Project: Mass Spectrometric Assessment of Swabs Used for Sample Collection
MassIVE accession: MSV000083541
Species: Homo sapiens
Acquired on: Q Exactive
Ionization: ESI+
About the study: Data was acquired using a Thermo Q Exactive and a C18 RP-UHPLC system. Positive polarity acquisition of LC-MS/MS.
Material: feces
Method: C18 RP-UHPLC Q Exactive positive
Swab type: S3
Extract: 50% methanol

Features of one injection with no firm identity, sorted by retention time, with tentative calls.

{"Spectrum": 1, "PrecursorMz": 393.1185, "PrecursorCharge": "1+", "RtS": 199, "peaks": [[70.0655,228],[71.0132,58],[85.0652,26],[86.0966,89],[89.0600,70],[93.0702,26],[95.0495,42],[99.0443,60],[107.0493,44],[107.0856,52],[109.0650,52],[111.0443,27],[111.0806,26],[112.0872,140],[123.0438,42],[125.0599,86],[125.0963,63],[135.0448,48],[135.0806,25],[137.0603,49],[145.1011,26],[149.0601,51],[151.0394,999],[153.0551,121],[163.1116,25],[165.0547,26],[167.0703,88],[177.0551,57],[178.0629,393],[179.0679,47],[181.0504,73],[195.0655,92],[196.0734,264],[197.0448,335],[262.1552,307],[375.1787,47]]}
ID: Small ions: 153.0551 C8H9O3+, 125.0963 C8H13O+, 125.0599 C7H9O2+, 112.0872 C5H10N3+, 109.0650 C7H9O+, 107.0856 C8H11+, 99.0443 C5H7O2+, 89.0600 C4H9O2+, 86.0966 C5H12N+, 71.0132 C3H3O2+, 70.0655 C4H8N+. No confident formula. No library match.

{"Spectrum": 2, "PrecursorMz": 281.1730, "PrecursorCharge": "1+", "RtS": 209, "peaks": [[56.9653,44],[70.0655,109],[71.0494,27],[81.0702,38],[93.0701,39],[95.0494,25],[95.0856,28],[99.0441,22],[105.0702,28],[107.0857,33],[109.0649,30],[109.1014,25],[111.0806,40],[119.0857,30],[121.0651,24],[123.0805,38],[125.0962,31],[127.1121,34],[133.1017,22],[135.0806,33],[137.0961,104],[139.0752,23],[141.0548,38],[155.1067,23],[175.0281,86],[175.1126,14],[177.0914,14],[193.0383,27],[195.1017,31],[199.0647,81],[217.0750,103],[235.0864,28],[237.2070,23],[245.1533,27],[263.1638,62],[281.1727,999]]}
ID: Mass differences fit H2O to 263.1638, 2 H2O to 245.1533. Small ions: 155.1067 C9H15O2+, 141.0548 C7H9O3+, 137.0961 C9H13O+, 135.0806 C9H11O+, 127.1121 C8H15O+, 125.0962 C8H13O+, 123.0805 C8H11O+, 119.0857 C9H11+, 111.0806 C7H11O+, 109.1014 C8H13+, 109.0649 C7H9O+, 107.0857 C8H11+, 99.0441 C5H7O2+, 95.0856 C7H11+, 95.0494 C6H7O+, 93.0701 C7H9+, 81.0702 C6H9+, 71.0494 C4H7O+, 70.0655 C4H8N+. No confident formula. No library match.

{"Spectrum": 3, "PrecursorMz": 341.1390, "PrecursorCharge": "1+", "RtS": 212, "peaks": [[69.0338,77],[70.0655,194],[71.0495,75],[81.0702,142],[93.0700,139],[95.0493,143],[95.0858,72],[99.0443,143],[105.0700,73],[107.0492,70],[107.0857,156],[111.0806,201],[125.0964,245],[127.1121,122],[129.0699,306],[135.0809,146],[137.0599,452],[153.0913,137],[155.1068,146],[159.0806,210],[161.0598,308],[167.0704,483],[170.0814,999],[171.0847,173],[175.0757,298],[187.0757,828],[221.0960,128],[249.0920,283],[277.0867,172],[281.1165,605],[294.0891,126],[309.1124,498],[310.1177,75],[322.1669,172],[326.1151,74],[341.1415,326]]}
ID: Mass differences fit CH4O to 309.1124. Small ions: 170.0814 C8H12NO3+, 155.1068 C9H15O2+, 135.0809 C9H11O+, 129.0699 C10H9+, 127.1121 C8H15O+, 125.0964 C8H13O+, 111.0806 C7H11O+, 107.0857 C8H11+, 107.0492 C7H7O+, 105.0700 C8H9+, 99.0443 C5H7O2+, 95.0858 C7H11+, 95.0493 C6H7O+, 93.0700 C7H9+, 81.0702 C6H9+, 71.0495 C4H7O+, 70.0655 C4H8N+, 69.0338 C4H5O+. No confident formula. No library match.

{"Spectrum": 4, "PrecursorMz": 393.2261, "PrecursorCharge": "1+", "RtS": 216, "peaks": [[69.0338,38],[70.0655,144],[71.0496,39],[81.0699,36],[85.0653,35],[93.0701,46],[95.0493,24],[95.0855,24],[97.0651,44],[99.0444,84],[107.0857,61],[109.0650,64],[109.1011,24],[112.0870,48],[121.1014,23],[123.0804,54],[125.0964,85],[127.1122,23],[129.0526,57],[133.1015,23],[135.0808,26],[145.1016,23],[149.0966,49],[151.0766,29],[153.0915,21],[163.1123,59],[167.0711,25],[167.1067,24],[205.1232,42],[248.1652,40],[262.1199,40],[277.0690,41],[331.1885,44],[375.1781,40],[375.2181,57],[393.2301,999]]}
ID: Small ions: 167.0711 C9H11O3+, 163.1123 C11H15O+, 153.0915 C9H13O2+, 149.0966 C10H13O+, 145.1016 C11H13+, 135.0808 C9H11O+, 133.1015 C10H13+, 127.1122 C8H15O+, 125.0964 C8H13O+, 123.0804 C8H11O+, 121.1014 C9H13+, 112.0870 C5H10N3+, 109.1011 C8H13+, 109.0650 C7H9O+, 107.0857 C8H11+, 99.0444 C5H7O2+, 97.0651 C6H9O+, 95.0855 C7H11+, 95.0493 C6H7O+, 93.0701 C7H9+, 85.0653 C5H9O+, 81.0699 C6H9+, 71.0496 C4H7O+, 70.0655 C4H8N+, 69.0338 C4H5O+. Tentative formulas, best first: C18H29N6O4+, score 0.47. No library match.

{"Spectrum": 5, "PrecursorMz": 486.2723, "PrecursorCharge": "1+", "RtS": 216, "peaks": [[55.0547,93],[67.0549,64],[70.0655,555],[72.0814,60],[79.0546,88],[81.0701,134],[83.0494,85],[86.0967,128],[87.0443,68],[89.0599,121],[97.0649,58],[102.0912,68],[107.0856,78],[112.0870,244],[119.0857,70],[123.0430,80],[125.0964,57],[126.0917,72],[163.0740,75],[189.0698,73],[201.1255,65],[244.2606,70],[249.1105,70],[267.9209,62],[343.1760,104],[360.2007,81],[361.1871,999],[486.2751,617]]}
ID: Small ions: 126.0917 C7H12NO+, 125.0964 C8H13O+, 119.0857 C9H11+, 112.0870 C5H10N3+, 107.0856 C8H11+, 102.0912 C5H12NO+, 97.0649 C6H9O+, 89.0599 C4H9O2+, 87.0443 C4H7O2+, 86.0967 C5H12N+, 83.0494 C5H7O+, 81.0701 C6H9+, 79.0546 C6H7+, 72.0814 C4H10N+, 70.0655 C4H8N+, 67.0549 C5H7+, 55.0547 C4H7+. No confident formula. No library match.

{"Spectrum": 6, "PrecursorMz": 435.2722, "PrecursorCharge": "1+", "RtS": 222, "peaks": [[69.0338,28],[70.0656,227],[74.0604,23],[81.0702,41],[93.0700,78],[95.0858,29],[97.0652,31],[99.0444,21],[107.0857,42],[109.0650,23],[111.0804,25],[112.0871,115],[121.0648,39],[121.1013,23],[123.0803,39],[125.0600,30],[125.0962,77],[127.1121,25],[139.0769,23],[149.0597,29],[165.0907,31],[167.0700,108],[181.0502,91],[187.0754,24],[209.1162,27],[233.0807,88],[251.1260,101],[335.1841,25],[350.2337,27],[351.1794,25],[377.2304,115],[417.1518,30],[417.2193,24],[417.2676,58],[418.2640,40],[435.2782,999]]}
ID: Small ions: 127.1121 C8H15O+, 125.0962 C8H13O+, 125.0600 C7H9O2+, 121.1013 C9H13+, 121.0648 C8H9O+, 112.0871 C5H10N3+, 111.0804 C7H11O+, 109.0650 C7H9O+, 107.0857 C8H11+, 99.0444 C5H7O2+, 97.0652 C6H9O+, 95.0858 C7H11+, 93.0700 C7H9+, 81.0702 C6H9+, 74.0604 C3H8NO+, 70.0656 C4H8N+, 69.0338 C4H5O+. No confident formula. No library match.

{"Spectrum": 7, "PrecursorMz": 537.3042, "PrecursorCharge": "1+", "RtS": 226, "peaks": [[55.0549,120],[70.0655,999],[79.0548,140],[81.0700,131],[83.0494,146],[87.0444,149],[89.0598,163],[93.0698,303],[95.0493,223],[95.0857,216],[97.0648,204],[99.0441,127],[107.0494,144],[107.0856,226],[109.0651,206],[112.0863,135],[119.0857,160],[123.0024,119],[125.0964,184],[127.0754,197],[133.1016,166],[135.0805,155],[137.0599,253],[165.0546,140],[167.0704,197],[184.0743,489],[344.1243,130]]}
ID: Small ions: 135.0805 C9H11O+, 133.1016 C10H13+, 127.0754 C7H11O2+, 125.0964 C8H13O+, 119.0857 C9H11+, 109.0651 C7H9O+, 107.0856 C8H11+, 107.0494 C7H7O+, 99.0441 C5H7O2+, 97.0648 C6H9O+, 95.0857 C7H11+, 95.0493 C6H7O+, 93.0698 C7H9+, 89.0598 C4H9O2+, 87.0444 C4H7O2+, 83.0494 C5H7O+, 81.0700 C6H9+, 79.0548 C6H7+, 70.0655 C4H8N+, 55.0549 C4H7+. No confident formula. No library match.

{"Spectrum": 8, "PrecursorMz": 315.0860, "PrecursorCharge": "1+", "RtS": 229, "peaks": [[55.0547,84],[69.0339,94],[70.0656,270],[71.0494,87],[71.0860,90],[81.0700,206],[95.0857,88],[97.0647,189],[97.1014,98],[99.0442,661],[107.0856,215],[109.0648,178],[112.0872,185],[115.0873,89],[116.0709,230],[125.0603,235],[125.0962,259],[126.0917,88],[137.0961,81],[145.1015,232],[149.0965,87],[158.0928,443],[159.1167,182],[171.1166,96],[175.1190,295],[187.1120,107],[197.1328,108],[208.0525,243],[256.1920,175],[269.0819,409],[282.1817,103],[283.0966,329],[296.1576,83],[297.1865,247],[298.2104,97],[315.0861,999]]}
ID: Mass differences fit CH2O2 to 269.0819. Small ions: 158.0928 C6H12N3O2+, 149.0965 C10H13O+, 145.1015 C11H13+, 126.0917 C7H12NO+, 125.0962 C8H13O+, 125.0603 C7H9O2+, 116.0709 C5H10NO2+, 115.0873 C5H11N2O+, 112.0872 C5H10N3+, 109.0648 C7H9O+, 107.0856 C8H11+, 99.0442 C5H7O2+, 97.1014 C7H13+, 97.0647 C6H9O+, 95.0857 C7H11+, 81.0700 C6H9+, 71.0860 C5H11+, 71.0494 C4H7O+, 70.0656 C4H8N+, 69.0339 C4H5O+, 55.0547 C4H7+. No confident formula. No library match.
